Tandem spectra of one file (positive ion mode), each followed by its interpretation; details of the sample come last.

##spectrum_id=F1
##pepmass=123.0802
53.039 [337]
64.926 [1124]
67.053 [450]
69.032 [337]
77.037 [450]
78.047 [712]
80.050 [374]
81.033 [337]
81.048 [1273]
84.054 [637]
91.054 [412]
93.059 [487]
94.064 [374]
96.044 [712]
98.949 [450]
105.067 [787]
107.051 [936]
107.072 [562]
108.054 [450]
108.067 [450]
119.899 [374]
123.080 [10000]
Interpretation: Likely formula C8H10O ([M+H]+, ion C8H11O+). tR 12.5 min.

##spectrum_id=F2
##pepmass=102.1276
45.946 [111]
46.064 [780] C2H8N+ (C4H8 lost)
56.969 [57]
58.026 [64]
58.065 [3989] C3H8N+ (C3H8 lost)
59.061 [2190]
59.895 [50]
60.044 [193]
60.064 [132]
60.073 [57]
72.081 [701] C4H10N+ (C2H6 lost)
74.096 [1581] C4H12N+ (C2H4 lost)
76.972 [50]
77.061 [100]
102.128 [10000] C6H16N+ (precursor)
Interpretation: [M+H]+ of C6H15N, probably Triethylamine, CCN(CC)CC. tR 12.5 min.
Possible structures for C6H15N [M+H]+ (probability): Triethylamine, CCN(CC)CC: 0.82; other: 0.18

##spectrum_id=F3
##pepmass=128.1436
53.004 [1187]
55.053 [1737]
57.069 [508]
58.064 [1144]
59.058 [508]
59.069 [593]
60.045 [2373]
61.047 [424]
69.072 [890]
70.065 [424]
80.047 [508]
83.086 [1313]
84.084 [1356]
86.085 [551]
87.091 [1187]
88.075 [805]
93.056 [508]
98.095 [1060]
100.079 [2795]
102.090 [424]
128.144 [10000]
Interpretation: Likely formula C8H17N ([M+H]+, ion C8H18N+). tR 12.5 min.

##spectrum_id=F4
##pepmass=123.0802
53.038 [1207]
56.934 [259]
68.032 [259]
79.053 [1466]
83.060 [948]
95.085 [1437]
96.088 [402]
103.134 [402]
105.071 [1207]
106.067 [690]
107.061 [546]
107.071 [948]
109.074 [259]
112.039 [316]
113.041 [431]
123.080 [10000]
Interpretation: Likely formula C8H10O ([M+H]+, ion C8H11O+). tR 12.5 min.

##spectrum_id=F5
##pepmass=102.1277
46.065 [994] C2H8N+ (C4H8 lost)
47.068 [153]
57.973 [275]
58.065 [3877] C3H8N+ (C3H8 lost)
59.060 [2174]
59.924 [67]
60.057 [181]
60.063 [55]
70.063 [59]
72.081 [786] C4H10N+ (C2H6 lost)
74.096 [2335] C4H12N+ (C2H4 lost)
74.914 [71]
75.091 [51]
75.100 [94]
85.031 [83]
89.054 [248]
102.127 [10000] C6H16N+ (precursor)
Interpretation: [M+H]+ of C6H15N, probably Triethylamine, CCN(CC)CC. tR 12.5 min.
Possible structures for C6H15N [M+H]+ (probability): Triethylamine, CCN(CC)CC: 0.82; other: 0.18

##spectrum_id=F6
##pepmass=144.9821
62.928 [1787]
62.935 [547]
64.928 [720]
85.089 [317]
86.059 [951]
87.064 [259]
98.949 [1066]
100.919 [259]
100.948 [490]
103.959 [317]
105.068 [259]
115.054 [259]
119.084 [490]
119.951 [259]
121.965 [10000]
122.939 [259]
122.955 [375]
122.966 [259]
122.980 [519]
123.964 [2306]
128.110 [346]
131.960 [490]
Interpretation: Likely inorganic or metal-containing ion. tR 12.5 min.

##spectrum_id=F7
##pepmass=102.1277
45.052 [121]
46.065 [882] C2H8N+ (C4H8 lost)
58.029 [100]
58.065 [3977] C3H8N+ (C3H8 lost)
59.060 [1754]
59.984 [111]
60.064 [176]
60.089 [104]
72.081 [536] C4H10N+ (C2H6 lost)
74.096 [1798] C4H12N+ (C2H4 lost)
75.099 [180]
102.127 [10000] C6H16N+ (precursor)
Interpretation: [M+H]+ of C6H15N, probably Triethylamine, CCN(CC)CC. tR 12.5 min.
Possible structures for C6H15N [M+H]+ (probability): Triethylamine, CCN(CC)CC: 0.82; other: 0.18

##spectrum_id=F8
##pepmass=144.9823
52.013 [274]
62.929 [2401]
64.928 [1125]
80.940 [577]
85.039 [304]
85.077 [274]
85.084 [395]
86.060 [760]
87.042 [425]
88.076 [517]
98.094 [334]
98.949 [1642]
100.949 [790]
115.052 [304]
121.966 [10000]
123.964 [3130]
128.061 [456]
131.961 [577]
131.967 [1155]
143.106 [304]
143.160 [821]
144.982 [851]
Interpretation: Likely inorganic or metal-containing ion. tR 12.5 min.

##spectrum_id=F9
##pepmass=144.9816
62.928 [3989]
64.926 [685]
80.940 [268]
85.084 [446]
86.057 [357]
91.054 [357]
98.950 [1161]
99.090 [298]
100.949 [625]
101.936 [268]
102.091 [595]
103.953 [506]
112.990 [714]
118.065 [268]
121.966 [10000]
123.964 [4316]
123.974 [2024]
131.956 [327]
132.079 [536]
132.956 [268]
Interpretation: Likely inorganic or metal-containing ion. tR 12.5 min.

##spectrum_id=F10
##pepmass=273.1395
106.065 [558] C7H8N+
107.085 [789] C8H11+
109.102 [750]
113.116 [923]
121.101 [519]
123.120 [558]
133.103 [712]
149.101 [538]
159.114 [500]
166.072 [615]
167.075 [4365]
168.075 [807]
178.162 [654]
180.080 [10000] C13H10N+ (C6H7N lost)
181.034 [519]
181.087 [5479] C13H11N+•
182.087 [750]
182.097 [884] C13H12N+ (C6H5N lost)
220.087 [538]
271.191 [635]
271.242 [519]
273.135 [2827] C19H17N2+ (precursor)
Interpretation: Likely formula C19H16N2 ([M+H]+, ion C19H17N2+). This scan alone may not settle the call. tR 12.5 min.

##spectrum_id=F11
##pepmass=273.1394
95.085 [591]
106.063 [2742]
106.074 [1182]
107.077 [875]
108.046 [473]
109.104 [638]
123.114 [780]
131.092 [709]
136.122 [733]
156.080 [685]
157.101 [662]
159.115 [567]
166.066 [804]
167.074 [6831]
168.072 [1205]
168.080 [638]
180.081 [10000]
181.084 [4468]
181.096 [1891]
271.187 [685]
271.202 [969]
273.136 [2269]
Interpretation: Best ion formula, uncertain: C19H17N2+. This scan alone may not settle the call. tR 12.6 min.

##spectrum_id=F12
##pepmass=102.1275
46.065 [617] C2H8N+ (C4H8 lost)
58.029 [106]
58.065 [5669] C3H8N+ (C3H8 lost)
59.060 [2617]
60.045 [58]
72.081 [549] C4H10N+ (C2H6 lost)
74.096 [2075] C4H12N+ (C2H4 lost)
100.112 [62]
102.128 [10000] C6H16N+ (precursor)
Interpretation: [M+H]+ of C6H15N, probably Triethylamine, CCN(CC)CC. tR 12.6 min.
Possible structures for C6H15N [M+H]+ (probability): Triethylamine, CCN(CC)CC: 0.82; other: 0.18

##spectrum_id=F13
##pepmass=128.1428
46.061 [199]
55.054 [2766] C4H7+ (C4H11N lost)
56.050 [907] C3H6N+ (C5H12 lost)
56.058 [266]
58.065 [2124] C3H8N+ (C5H10 lost)
59.063 [288]
60.044 [1261]
69.071 [443]
83.029 [266]
83.069 [199]
84.083 [332]
85.074 [1040]
87.091 [221]
93.058 [199]
100.114 [509]
103.947 [288]
108.080 [509]
126.054 [199]
126.123 [708]
128.143 [10000] C8H18N+ (precursor)
Interpretation: Likely formula C8H17N ([M+H]+, ion C8H18N+). This scan alone may not settle the call. tR 12.6 min.

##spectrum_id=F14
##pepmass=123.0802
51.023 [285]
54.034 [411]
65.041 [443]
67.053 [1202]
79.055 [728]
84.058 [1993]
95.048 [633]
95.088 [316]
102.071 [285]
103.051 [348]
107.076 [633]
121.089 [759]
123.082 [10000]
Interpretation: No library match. No confident formula. Neutral losses: C2H4 to 95.048. Low-mass fragments fit 79.055 C6H7+, 54.034 C3H4N+, 51.023 C4H3+. tR 12.6 min.

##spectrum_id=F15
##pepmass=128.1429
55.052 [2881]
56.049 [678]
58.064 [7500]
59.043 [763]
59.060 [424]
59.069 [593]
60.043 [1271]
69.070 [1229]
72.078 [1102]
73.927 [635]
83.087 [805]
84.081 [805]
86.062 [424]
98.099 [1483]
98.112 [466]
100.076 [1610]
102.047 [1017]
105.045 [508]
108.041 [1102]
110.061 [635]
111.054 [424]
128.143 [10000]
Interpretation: The ion is C8H18N+. This scan alone may not settle the call. tR 12.6 min.

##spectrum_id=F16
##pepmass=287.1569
81.069 [523] C6H9+
87.057 [436]
93.071 [697] C7H9+
107.086 [1089] C8H11+
107.886 [850]
108.079 [414]
109.104 [545]
111.098 [479]
119.088 [414] C6H15S+
125.094 [676]
135.117 [479] C10H15+
145.102 [414] C11H13+
157.099 [566]
168.078 [654]
180.080 [10000] C13H10N+
181.086 [5337]
183.100 [392]
193.093 [828]
203.080 [588]
271.174 [632]
285.138 [479]
287.155 [893] C17H23N2S+ (precursor)
Interpretation: Likely formula C17H22N2S ([M+H]+, ion C17H23N2S+). tR 12.6 min.
Possible structures for C17H22N2S [M+H]+ (probability): CSCC1CC2c3cccc4[nH]cc(c34)CC2N(C)C1: 0.10; CSCC1CC2c3cccc4c3C(C=N4)CC2N(C)C1: 0.03; other: 0.87

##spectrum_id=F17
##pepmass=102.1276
45.054 [84]
46.059 [98]
46.065 [634] C2H8N+ (C4H8 lost)
47.068 [80]
57.972 [175]
58.065 [5977] C3H8N+ (C3H8 lost)
59.032 [84]
59.060 [2539]
59.999 [122]
60.027 [73]
60.043 [91]
60.055 [88]
72.082 [584] C4H10N+ (C2H6 lost)
74.096 [1907] C4H12N+ (C2H4 lost)
75.093 [108]
75.928 [73]
82.065 [63]
102.128 [10000] C6H16N+ (precursor)
Interpretation: [M+H]+ of C6H15N, probably Triethylamine, CCN(CC)CC. tR 12.7 min.
Possible structures for C6H15N [M+H]+ (probability): Triethylamine, CCN(CC)CC: 0.82; other: 0.18

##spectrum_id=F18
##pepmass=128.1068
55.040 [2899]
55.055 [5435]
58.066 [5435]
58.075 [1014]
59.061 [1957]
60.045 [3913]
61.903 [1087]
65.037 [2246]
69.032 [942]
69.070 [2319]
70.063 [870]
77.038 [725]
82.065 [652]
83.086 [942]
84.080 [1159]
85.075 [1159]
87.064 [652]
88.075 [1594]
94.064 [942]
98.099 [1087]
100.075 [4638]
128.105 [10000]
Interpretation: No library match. Ranked ion formulas (unconfirmed): C7H14NO+, score 0.27. Neutral losses: C2H4 to 100.075, CH3NO to 83.086, C2H6O to 82.065, C5H8 to 60.045. Low-mass fragments fit 88.075 C4H10NO+, 85.075 C4H9N2+, 84.080 C5H10N+, 83.086 C6H11+, 82.065 C5H8N+, 69.070 C5H9+, 60.045 C2H6NO+, 59.061 C2H7N2+, 58.066 C3H8N+, 55.055 C4H7+. tR 12.7 min.

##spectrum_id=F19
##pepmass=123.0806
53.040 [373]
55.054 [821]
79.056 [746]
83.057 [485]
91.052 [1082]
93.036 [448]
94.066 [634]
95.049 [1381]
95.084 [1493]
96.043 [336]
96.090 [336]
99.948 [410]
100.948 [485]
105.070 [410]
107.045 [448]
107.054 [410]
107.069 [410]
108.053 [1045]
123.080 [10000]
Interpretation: The ion is C8H11O+. tR 12.7 min.

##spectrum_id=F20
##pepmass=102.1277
45.054 [71]
45.927 [60]
46.065 [502] C2H8N+ (C4H8 lost)
53.013 [98]
58.041 [79]
58.065 [4683] C3H8N+ (C3H8 lost)
59.060 [1658]
60.045 [87]
60.062 [57]
72.081 [571] C4H10N+ (C2H6 lost)
74.096 [1941] C4H12N+ (C2H4 lost)
75.098 [123]
102.128 [10000] C6H16N+ (precursor)
Interpretation: [M+H]+ of C6H15N, probably Triethylamine, CCN(CC)CC. tR 12.7 min.
Possible structures for C6H15N [M+H]+ (probability): Triethylamine, CCN(CC)CC: 0.82; other: 0.18

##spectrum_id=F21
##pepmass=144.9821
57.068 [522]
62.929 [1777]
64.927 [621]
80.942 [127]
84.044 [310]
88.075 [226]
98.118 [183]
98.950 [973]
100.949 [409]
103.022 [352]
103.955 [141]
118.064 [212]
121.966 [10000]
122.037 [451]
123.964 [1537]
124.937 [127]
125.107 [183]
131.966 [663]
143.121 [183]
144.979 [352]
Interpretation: Likely inorganic or metal-containing ion. tR 12.7 min.

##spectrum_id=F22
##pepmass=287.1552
79.055 [358]
107.079 [526]
111.044 [842]
121.099 [632]
133.103 [716] C7H17S+
145.101 [632] C11H13+
159.115 [442]
168.078 [358]
175.151 [400]
180.080 [10000] C13H10N+
181.086 [4463]
182.096 [737] C13H12N+
201.175 [779]
217.188 [379]
229.164 [632]
229.192 [632]
230.135 [358]
272.142 [379]
285.124 [442]
285.199 [484]
285.297 [379]
287.159 [1158] C17H23N2S+ (precursor)
Interpretation: Likely formula C17H22N2S ([M+H]+, ion C17H23N2S+). This scan alone may not settle the call. tR 12.7 min.

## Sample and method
Species: Dictyotales
Instrument: UHPLC-ESI-MS qTof
Preparation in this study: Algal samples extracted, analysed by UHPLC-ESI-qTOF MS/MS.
Study: Dictyotales metabolomes and phylogeny project
MassIVE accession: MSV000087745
